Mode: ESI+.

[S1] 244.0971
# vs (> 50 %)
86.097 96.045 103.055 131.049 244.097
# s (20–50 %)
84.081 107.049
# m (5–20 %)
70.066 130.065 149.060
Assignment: Ion formula probably C14H14NO3+. Confidence 0.86. RT 127 s.
Chance of each structure for C14H14NO3 [M]+: 2-(3-hydroxypyridin-1-ium-1-yl)-3-phenylpropanoate, O=C(O)C(Cc1ccccc1)[n+]1cccc(O)c1 (30%); none of these (70%)
Peaks: 70.066 C4H8N+ loss of C10H6O3; 96.045 C5H6NO+ loss of C9H8O2; 103.055 C8H7+ loss of C6H7NO3; 107.049 C7H7O+ loss of C7H7NO2; 130.065 C9H8N+ loss of C5H6O3; 131.049 C9H7O+ loss of C5H7NO2; 149.060 C9H9O2+ loss of C5H5NO; 244.097 precursor

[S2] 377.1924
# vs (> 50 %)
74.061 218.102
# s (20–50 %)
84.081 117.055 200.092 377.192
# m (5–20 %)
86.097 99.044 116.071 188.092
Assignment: Ion C16H29N2O8+, likely [M+H]+ of C16H28N2O8; structure open. Confidence 0.80. RT 123 s.
Peaks: 74.061 C3H8NO+; 84.081 C5H10N+; 86.097 C5H12N+; 99.044 C5H7O2+; 116.071 C5H10NO2+; 117.055 C5H9O3+; 188.092 C8H14NO4+ loss of C8H15NO4; 200.092 C9H14NO4+ loss of C7H15NO4; 218.102 C9H16NO5+ loss of C7H13NO3; 377.192 precursor

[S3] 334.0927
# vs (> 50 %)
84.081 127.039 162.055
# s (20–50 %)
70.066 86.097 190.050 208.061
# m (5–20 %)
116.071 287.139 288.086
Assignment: Ranked ion formulas (unconfirmed): C16H16NO7+ (79% of fragment height). If right, neutral C16H15NO7, [M+H]+. Under C16H16NO7+: main product ions: 288.086 C15H14NO5+, 208.061 C10H10NO4+, 190.050 C10H8NO3+, 162.055 C9H8NO2+, 127.039 C6H7O3+, 116.071 C5H10NO2+, 84.081 C5H10N+, 70.066 C4H8N+. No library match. RT 139 s.

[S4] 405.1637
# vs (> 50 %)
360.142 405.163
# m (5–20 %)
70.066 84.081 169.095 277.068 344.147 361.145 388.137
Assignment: Low-mass fragments fit 84.081 C5H10N+, 70.066 C4H8N+. Ranked ion formulas (unconfirmed): C24H25N2O2S+ (69% of fragment height). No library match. RT 130 s.

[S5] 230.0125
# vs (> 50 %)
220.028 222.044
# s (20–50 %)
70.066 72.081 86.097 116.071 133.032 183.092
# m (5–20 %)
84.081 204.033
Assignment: No formula scored well. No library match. RT 142 s.

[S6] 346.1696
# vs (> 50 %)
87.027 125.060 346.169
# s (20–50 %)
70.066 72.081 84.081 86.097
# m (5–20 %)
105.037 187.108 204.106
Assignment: Low-mass fragments fit 125.060 C7H9O2+, 86.097 C5H12N+, 84.081 C5H10N+, 72.081 C4H10N+. Often a marker: 86.097 (leucine or isoleucine immonium), 84.081 (lysine or pipecolate immonium); isomers are possible. No formula scored well. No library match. RT 135 s.

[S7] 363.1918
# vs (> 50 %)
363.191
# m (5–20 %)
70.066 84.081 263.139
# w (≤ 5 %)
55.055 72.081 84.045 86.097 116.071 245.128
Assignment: Low-mass fragments fit 116.071 C5H10NO2+, 86.097 C5H12N+, 84.081 C5H10N+, 84.045 C4H6NO+, 72.081 C4H10N+, 70.066 C4H8N+. Often a marker: 86.097 (leucine or isoleucine immonium), 84.081 (lysine or pipecolate immonium), 70.066 (proline immonium); isomers are possible. Ranked ion formulas (unconfirmed): C19H27N2O5+ (70% of fragment height). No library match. RT 132 s.

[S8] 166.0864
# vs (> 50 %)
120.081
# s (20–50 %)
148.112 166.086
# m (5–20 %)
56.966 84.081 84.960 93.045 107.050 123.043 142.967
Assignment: Ion C9H12NO2+, likely [M+H]+ of C9H11NO2; structure open. Confidence 0.89. RT 138 s.
Chance of each structure for C9H8O2 [M+NH4]+: Cinnamic acid, O=C(O)C=Cc1ccccc1 (12%); none of these (88%)
Peaks: 84.081 C5H10N+ loss of C4H2O2; 107.050 C7H7O+ loss of C2H5NO; 120.081 C8H10N+ loss of CH2O2; 123.043 C7H7O2+ loss of C2H5N; 166.086 precursor

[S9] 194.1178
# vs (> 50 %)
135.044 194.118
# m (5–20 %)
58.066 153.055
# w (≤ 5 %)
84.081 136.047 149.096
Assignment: [M]+ of C11H16NO2; best candidate, uncertain: (4-carboxyphenyl)methyl-trimethylazanium, C[N+](C)(C)Cc1ccc(C(=O)O)cc1. Confidence 0.55. RT 128 s.
Chance of each structure for C11H16NO2 [M]+: (4-carboxyphenyl)methyl-trimethylazanium, C[N+](C)(C)Cc1ccc(C(=O)O)cc1 (55%); (3-carboxyphenyl)methyl-trimethylazanium, C[N+](C)(C)Cc1cccc(C(=O)O)c1 (6%); none of these (39%)
Peaks: 58.066 C3H8N+ loss of C8H8O2; 84.081 C5H10N+ loss of C6H6O2; 135.044 C8H7O2+ loss of C3H9N; 149.096 C10H13O+ loss of CH3NO; 194.118 precursor

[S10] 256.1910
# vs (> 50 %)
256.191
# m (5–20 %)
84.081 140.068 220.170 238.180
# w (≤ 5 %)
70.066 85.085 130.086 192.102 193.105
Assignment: The ion is C14H26NO3+. A better scan would help confirm this. Confidence 0.92. RT 126 s.
Peaks: 70.066 C4H8N+ loss of C10H18O3; 84.081 C5H10N+ loss of C9H16O3; 130.086 C6H12NO2+ loss of C8H14O; 220.170 C14H22NO+ loss of 2 H2O; 238.180 C14H24NO2+ loss of H2O; 256.191 precursor

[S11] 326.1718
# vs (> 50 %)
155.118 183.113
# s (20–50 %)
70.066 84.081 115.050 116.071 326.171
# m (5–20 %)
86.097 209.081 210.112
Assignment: Ion formula probably C15H24N3O5+. A better scan would help confirm this. Confidence 0.62. RT 136 s.
Peaks: 70.066 C4H8N+; 84.081 C5H10N+; 86.097 C5H12N+; 115.050 C4H7N2O2+; 116.071 C5H10NO2+; 155.118 C8H15N2O+ loss of C7H9NO4; 183.113 C9H15N2O2+ loss of C6H9NO3; 209.081 C11H13O4+ loss of C4H11N3O; 210.112 C11H16NO3+ loss of C4H8N2O2; 326.171 precursor

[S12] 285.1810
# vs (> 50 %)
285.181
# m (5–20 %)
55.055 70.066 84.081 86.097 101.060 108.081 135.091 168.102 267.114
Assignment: Low-mass fragments fit 135.091 C8H11N2+, 108.081 C7H10N+, 101.060 C5H9O2+, 86.097 C5H12N+, 84.081 C5H10N+. Often a marker: 86.097 (leucine or isoleucine immonium), 84.081 (lysine or pipecolate immonium); isomers are possible. No formula scored well. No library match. RT 137 s.

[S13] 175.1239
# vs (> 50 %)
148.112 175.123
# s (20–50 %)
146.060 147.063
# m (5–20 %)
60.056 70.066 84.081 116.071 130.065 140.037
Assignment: Ion C11H15N2+, likely [M+H]+ of C11H14N2; structure open. Confidence 0.86. RT 137 s.
Peaks: 70.066 C4H8N+ loss of C7H7N; 84.081 C5H10N+ loss of C6H5N; 130.065 C9H8N+ loss of C2H7N; 148.112 C10H14N+ loss of HCN; 175.123 precursor

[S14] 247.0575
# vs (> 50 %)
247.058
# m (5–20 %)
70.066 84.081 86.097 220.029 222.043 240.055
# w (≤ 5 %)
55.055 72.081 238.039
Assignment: No formula scored well. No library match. RT 142 s.

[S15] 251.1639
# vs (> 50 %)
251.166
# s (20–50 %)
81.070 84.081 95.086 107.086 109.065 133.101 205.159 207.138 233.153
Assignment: Losses from the precursor: H2O to 233.153, CH2O2 to 205.159. Low-mass fragments fit 133.101 C10H13+, 109.065 C7H9O+, 107.086 C8H11+, 95.086 C7H11+, 84.081 C5H10N+, 81.070 C6H9+. Often a marker: 84.081 (lysine or pipecolate immonium); isomers are possible. No formula scored well. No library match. RT 142 s.

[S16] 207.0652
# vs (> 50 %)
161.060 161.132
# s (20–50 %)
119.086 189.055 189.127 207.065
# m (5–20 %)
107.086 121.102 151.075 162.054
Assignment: Ion C11H11O4+, likely [M+H]+ of C11H10O4; structure open. Confidence 0.76. RT 140 s.
Peaks: 107.086 C8H11+ loss of C3O4; 119.086 C9H11+ loss of C2O4; 151.075 C9H11O2+ loss of C2O2; 161.060 C10H9O2+ loss of CH2O2; 189.055 C11H9O3+ loss of H2O; 207.065 precursor

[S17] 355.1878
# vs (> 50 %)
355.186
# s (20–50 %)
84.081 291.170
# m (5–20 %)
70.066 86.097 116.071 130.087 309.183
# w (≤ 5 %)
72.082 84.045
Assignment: Losses from the precursor: CH2O2 to 309.183. Low-mass fragments fit 130.087 C6H12NO2+, 116.071 C5H10NO2+, 86.097 C5H12N+, 84.081 C5H10N+, 84.045 C4H6NO+. Often a marker: 86.097 (leucine or isoleucine immonium), 84.081 (lysine or pipecolate immonium), 84.045 (glutamate or glutamine fragment); isomers are possible. No formula scored well. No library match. RT 134 s.

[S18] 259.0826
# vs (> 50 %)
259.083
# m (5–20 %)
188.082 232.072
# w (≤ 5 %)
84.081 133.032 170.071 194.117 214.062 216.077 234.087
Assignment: Ion C12H11N4O3+, likely [M+H]+ of C12H10N4O3; structure open. Class: Pteridines and derivatives. A better scan would help confirm this. Confidence 0.91. RT 139 s.
Chance of each structure for C12H10N4O3 [M+H]+: 8-methoxy-7-methyl-1H-benzo[g]pteridine-2,4-dione, COc1cc2nc3[nH]c(=O)[nH]c(=O)c3nc2cc1C (9%); 11-hydroxylumichrome, Cc1cc2nc3[nH]c(=O)[nH]c(=O)c3nc2cc1CO (6%); none of these (85%)
Peaks: 170.071 C10H8N3+ loss of C2H3NO3; 188.082 C10H10N3O+ loss of C2HNO2; 214.062 C11H8N3O2+ loss of CH3NO; 216.077 C11H10N3O2+ loss of HNCO; 232.072 C11H10N3O3+ loss of HCN; 259.083 precursor

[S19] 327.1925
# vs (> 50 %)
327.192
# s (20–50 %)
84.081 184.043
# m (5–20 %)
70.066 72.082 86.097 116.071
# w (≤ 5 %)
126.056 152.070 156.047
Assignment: Ion formula probably C16H27N2O5+. A better scan would help confirm this. Confidence 0.51. RT 123 s.
Peaks: 70.066 C4H8N+; 72.082 C4H10N+; 84.081 C5H10N+; 86.097 C5H12N+; 116.071 C5H10NO2+; 126.056 C6H8NO2+; 152.070 C8H10NO2+ loss of C8H17NO3; 327.192 precursor

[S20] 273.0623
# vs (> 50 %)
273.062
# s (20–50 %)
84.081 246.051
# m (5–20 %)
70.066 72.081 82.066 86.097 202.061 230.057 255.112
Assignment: Ion formula probably C12H9N4O4+. A better scan would help confirm this. RT 136 s.

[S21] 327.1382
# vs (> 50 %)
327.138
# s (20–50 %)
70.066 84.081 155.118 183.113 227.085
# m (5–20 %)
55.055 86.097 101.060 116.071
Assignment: Low-mass fragments fit 155.118 C8H15N2O+, 116.071 C5H10NO2+, 101.060 C5H9O2+, 86.097 C5H12N+, 84.081 C5H10N+, 70.066 C4H8N+. Often a marker: 86.097 (leucine or isoleucine immonium), 84.081 (lysine or pipecolate immonium), 70.066 (proline immonium); isomers are possible. No formula scored well. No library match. RT 132 s.

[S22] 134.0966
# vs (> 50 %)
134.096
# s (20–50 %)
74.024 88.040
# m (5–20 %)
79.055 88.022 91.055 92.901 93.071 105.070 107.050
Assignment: Ion formula probably C9H12N+. This spectrum alone may not be enough to confirm it. RT 132 s.

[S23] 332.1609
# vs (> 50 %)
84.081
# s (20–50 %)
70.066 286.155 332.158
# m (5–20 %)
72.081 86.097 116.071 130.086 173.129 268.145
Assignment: Low-mass fragments fit 173.129 C8H17N2O2+, 130.086 C6H12NO2+, 116.071 C5H10NO2+, 86.097 C5H12N+, 84.081 C5H10N+, 72.081 C4H10N+. Often a marker: 84.081 (lysine or pipecolate immonium); isomers are possible. Ranked ion formulas (unconfirmed): C17H22N3O4+ (80% of fragment height). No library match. RT 126 s.

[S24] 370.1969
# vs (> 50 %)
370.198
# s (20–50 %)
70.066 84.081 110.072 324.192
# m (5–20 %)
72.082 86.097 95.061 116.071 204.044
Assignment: Ion formula probably C17H28N3O6+. Confidence 0.63. RT 123 s.
Peaks: 70.066 C4H8N+; 72.082 C4H10N+; 84.081 C5H10N+; 86.097 C5H12N+; 95.061 C5H7N2+; 110.072 C5H8N3+; 116.071 C5H10NO2+; 324.192 C16H26N3O4+ loss of CH2O2; 370.198 precursor

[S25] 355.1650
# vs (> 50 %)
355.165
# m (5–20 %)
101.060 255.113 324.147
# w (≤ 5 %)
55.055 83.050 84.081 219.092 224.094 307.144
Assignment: Ranked ion formulas (unconfirmed): C20H23N2O4+ (87% of fragment height). If right, neutral C20H22N2O4, [M+H]+. Under C20H23N2O4+: peaks explained: 307.144 C19H19N2O2+, 255.113 C15H15N2O2+, 219.092 C15H11N2+, 101.060 C5H9O2+, 84.081 C5H10N+, 83.050 C5H7O+, 55.055 C4H7+. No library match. RT 140 s.

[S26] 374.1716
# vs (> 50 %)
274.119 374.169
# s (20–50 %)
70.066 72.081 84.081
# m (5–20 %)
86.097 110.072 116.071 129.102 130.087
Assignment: Low-mass fragments fit 130.087 C6H12NO2+, 129.102 C6H13N2O+, 116.071 C5H10NO2+, 86.097 C5H12N+, 84.081 C5H10N+, 72.081 C4H10N+. Often a marker: 86.097 (leucine or isoleucine immonium), 84.081 (lysine or pipecolate immonium); isomers are possible. No formula scored well. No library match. RT 131 s.

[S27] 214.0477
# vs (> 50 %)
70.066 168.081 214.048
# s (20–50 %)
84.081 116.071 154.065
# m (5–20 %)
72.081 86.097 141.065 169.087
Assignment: Losses from the precursor: H3PO4 to 116.071. Low-mass fragments fit 116.071 C5H10NO2+, 72.081 C4H10N+. No formula scored well. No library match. RT 135 s.

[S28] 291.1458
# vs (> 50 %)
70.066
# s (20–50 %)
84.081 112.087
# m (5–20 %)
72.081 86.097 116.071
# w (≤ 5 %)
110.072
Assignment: Low-mass fragments fit 116.071 C5H10NO2+, 112.087 C5H10N3+, 86.097 C5H12N+, 84.081 C5H10N+, 72.081 C4H10N+, 70.066 C4H8N+. Often a marker: 84.081 (lysine or pipecolate immonium), 70.066 (proline immonium); isomers are possible. Ranked ion formulas (unconfirmed): C14H19N4O3+ (64% of fragment height). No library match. RT 140 s.

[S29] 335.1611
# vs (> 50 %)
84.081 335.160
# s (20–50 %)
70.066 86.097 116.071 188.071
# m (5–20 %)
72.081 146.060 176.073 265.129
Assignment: Ion formula probably C17H23N2O5+. Confidence 0.80. RT 133 s.
Peaks: 70.066 C4H8N+; 72.081 C4H10N+; 84.081 C5H10N+; 86.097 C5H12N+; 116.071 C5H10NO2+; 146.060 C9H8NO+ loss of C8H15NO4; 188.071 C11H10NO2+ loss of C6H13NO3; 335.160 precursor

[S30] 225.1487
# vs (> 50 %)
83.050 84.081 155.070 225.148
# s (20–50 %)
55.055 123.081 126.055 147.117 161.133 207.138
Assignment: Losses from the precursor: H2O to 207.138, CH2O2 + H2O to 161.133. Low-mass fragments fit 161.133 C12H17+, 155.070 C8H11O3+, 147.117 C11H15+, 123.081 C8H11O+, 83.050 C5H7O+. No formula scored well. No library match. RT 142 s.

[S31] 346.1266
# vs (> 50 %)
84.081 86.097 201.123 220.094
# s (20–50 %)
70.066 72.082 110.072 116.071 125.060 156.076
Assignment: Ion formula probably C16H21NNaO6+. This ion alone may not settle the call. Confidence 0.78. RT 140 s.
Peaks: 70.066 C4H8N+; 72.082 C4H10N+; 84.081 C5H10N+; 86.097 C5H12N+; 116.071 C5H10NO2+; 125.060 C7H9O2+; 220.094 C10H15NNaO3+ loss of C6H6O3

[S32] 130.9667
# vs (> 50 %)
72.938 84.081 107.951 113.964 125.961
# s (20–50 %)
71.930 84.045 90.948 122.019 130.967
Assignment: Reads as inorganic or metal-containing ion. Confidence 0.80. RT 134 s.

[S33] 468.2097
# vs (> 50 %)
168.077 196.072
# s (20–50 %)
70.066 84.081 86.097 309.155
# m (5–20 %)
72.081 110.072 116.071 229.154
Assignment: Ion C20H30N5O8+, likely [M+H]+ of C20H29N5O8; structure open. Confidence 0.74. RT 140 s.
Peaks: 70.066 C4H8N+; 72.081 C4H10N+; 84.081 C5H10N+; 86.097 C5H12N+; 110.072 C5H8N3+; 116.071 C5H10NO2+; 168.077 C7H10N3O2+; 196.072 C8H10N3O3+; 229.154 C11H21N2O3+

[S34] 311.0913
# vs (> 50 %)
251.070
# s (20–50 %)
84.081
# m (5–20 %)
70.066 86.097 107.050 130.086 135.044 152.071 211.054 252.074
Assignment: Losses from the precursor: C2H4O2 to 251.070. Low-mass fragments fit 152.071 C8H10NO2+, 130.086 C6H12NO2+, 107.050 C7H7O+, 86.097 C5H12N+, 84.081 C5H10N+, 70.066 C4H8N+. Often a marker: 84.081 (lysine or pipecolate immonium); isomers are possible. No formula scored well. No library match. RT 126 s.

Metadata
Species: Rattus norvegicus
Instrument: Q Exactive
Extract: methanol-water methanol-water (1:1)
Material: feces
Method: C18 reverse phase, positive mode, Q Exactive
Latitude and longitude as deposited: 42.06 N, 87.67 W
Strain: Sprague Dawley
Time: time point 1
Treatment: control diet
Project: ONR Primary - Stool and Plasma
Tags: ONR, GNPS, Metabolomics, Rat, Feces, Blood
